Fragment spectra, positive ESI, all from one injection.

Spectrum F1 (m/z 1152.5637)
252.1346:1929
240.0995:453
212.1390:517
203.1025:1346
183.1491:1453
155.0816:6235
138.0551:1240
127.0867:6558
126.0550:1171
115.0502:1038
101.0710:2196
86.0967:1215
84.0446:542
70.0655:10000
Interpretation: By mass alone: 155.0816 C7H11N2O2+, 138.0551 C7H8NO2+, 127.0867 C6H11N2O+, 126.0550 C6H8NO2+, 115.0502 C4H7N2O2+, 101.0710 C4H9N2O+, 86.0967 C5H12N+, 84.0446 C4H6NO+, 70.0655 C4H8N+. Often a marker: 70.0655 (proline immonium); isomers are possible. Observed at 127 s.

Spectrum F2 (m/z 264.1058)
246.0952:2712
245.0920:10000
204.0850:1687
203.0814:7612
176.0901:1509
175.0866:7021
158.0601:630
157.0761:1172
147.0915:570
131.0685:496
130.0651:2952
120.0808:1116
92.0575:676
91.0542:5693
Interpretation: Ion formula probably C13H15N2O4+. The selected precursor is its M+1 isotope peak. (p = 0.71). Observed at 107 s.

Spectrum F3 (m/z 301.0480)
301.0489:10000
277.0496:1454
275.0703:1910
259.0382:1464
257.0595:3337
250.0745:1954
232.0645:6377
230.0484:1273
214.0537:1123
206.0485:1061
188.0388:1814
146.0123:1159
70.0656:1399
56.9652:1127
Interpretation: Reads as calcium adduct ion (CaC13H13N2O4+). (p = 0.52). Observed at 101 s.

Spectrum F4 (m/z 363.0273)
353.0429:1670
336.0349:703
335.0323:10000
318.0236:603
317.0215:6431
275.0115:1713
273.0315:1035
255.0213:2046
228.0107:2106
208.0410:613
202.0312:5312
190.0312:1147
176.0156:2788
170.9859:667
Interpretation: Candidate ion formulas, none certain: C15H11N2O7S+ (85% of fragment height). The first would be C15H10N2O7S as [M+H]+. Assuming C15H11N2O7S+: main product ions: 335.0323 C14H11N2O6S+, 317.0215 C14H9N2O5S+, 275.0115 C12H7N2O4S+, 273.0315 C13H9N2O3S+, 255.0213 C13H7N2O2S+, 202.0312 C11H8NOS+, 190.0312 C10H8NOS+, 176.0156 C9H6NOS+, 170.9859 C5H3N2O3S+. Mass differences fit CO to 335.0323, CH2O2 to 317.0215. Observed at 97 s.

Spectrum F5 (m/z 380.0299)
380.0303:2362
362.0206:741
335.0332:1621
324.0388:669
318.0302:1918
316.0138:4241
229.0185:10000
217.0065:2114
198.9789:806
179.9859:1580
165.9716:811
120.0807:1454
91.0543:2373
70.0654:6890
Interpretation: Mass differences fit CH2O2 + H2O to 316.0138. By mass alone: 120.0807 C8H10N+, 91.0543 C7H7+, 70.0654 C4H8N+. Often a marker: 91.0543 (benzyl or tropylium), 70.0654 (proline immonium); isomers are possible. Observed at 100 s.

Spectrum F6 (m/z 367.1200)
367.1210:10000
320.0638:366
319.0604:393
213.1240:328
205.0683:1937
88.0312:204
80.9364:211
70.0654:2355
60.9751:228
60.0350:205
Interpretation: Mass differences fit C6H10O5 to 205.0683. By mass alone: 70.0654 C4H8N+. Often a marker: 70.0654 (proline immonium); isomers are possible. Observed at 101 s.

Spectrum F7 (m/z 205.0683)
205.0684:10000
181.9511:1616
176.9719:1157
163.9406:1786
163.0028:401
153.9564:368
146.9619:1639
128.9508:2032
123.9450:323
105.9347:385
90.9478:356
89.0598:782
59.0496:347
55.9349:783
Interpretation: Likely inorganic or metal-containing ion. (p = 0.80). Observed at 109 s.

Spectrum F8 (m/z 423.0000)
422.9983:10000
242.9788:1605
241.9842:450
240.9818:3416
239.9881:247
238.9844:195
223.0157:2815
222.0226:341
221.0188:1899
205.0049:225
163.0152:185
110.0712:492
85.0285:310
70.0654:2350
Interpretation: By mass alone: 110.0712 C5H8N3+, 85.0285 C4H5O2+, 70.0654 C4H8N+. Often a marker: 70.0654 (proline immonium); isomers are possible. Observed at 133 s.

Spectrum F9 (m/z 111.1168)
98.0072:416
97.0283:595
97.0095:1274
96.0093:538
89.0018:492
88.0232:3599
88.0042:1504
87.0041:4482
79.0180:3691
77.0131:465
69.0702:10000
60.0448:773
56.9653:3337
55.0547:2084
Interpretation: Ion formula C8H15+; adduct and structure open. Some main peaks are unassigned, so the spectrum may be mixed. Observed at 123 s.

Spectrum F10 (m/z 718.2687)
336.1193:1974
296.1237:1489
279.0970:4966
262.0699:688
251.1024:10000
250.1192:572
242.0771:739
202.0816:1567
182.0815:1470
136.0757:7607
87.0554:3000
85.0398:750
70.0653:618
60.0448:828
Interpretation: By mass alone: 136.0757 C8H10NO+, 87.0554 C3H7N2O+, 85.0398 C3H5N2O+, 70.0653 C4H8N+, 60.0448 C2H6NO+. Often a marker: 136.0757 (tyrosine immonium); isomers are possible. Observed at 116 s.

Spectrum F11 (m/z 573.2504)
381.1754:1212
312.1546:809 [C14H22N3O5+]
266.1500:773 [C13H20N3O3+]
262.1046:1407
245.0771:1869
229.1180:417 [C10H17N2O4+]
228.1341:837 [C10H18N3O3+]
185.0562:462
87.0553:751 [C3H7N2O+]
86.0965:10000 [C5H12N+]
70.0655:2124 [C4H8N+]
70.0291:1154 [C3H4NO+]
Interpretation: Likely formula C23H36N6O11 ([M+H]+, ion C23H37N6O11+). (p = 0.86). Observed at 108 s.

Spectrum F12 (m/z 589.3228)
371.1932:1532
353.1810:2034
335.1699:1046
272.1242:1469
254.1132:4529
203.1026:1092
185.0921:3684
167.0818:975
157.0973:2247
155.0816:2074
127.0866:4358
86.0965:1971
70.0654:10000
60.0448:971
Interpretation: By mass alone: 157.0973 C7H13N2O2+, 155.0816 C7H11N2O2+, 86.0965 C5H12N+, 70.0654 C4H8N+, 60.0448 C2H6NO+. Often a marker: 86.0965 (leucine or isoleucine immonium), 70.0654 (proline immonium); isomers are possible. Observed at 123 s.

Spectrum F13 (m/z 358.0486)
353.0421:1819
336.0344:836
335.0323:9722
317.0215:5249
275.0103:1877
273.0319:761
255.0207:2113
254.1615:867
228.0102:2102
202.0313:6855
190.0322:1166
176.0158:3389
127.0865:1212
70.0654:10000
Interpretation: By mass alone: 70.0654 C4H8N+. Often a marker: 70.0654 (proline immonium); isomers are possible. Observed at 98 s.

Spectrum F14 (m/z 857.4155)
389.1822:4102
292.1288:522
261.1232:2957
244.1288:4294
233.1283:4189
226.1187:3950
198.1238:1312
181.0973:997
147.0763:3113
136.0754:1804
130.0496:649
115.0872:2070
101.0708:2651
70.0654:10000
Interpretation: By mass alone: 147.0763 C5H11N2O3+, 130.0496 C5H8NO3+, 115.0872 C5H11N2O+, 101.0708 C4H9N2O+, 70.0654 C4H8N+. Often a marker: 70.0654 (proline immonium); isomers are possible. Observed at 101 s.

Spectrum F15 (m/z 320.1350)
320.1348:1405 [precursor]
277.1291:832 [C13H17N4O3+ (loss of HNCO)]
260.1027:10000 [C13H14N3O3+ (loss of CH4N2O)]
243.0766:1235 [C13H11N2O3+ (loss of CH7N3O)]
232.1078:1161 [C12H14N3O2+ (loss of C2H4N2O2)]
217.0971:1691 [C12H13N2O2+]
200.0817:3091 [C11H10N3O+]
157.0761:2986 [C10H9N2+]
131.0488:810 [C9H7O+]
121.0647:1609 [C8H9O+]
120.0806:579 [C8H10N+]
91.0542:1965 [C7H7+]
70.0654:1663 [C4H8N+]
61.0401:2280
Interpretation: Ion formula probably C14H18N5O4+. (p = 0.51). Observed at 131 s.

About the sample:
Source: Homo sapiens
Instrument: Q Exactive
Sample: extract: 80% methanol; time: 12:00 h; material: saliva
Dataset: SEED - Saliva Dataset
Repository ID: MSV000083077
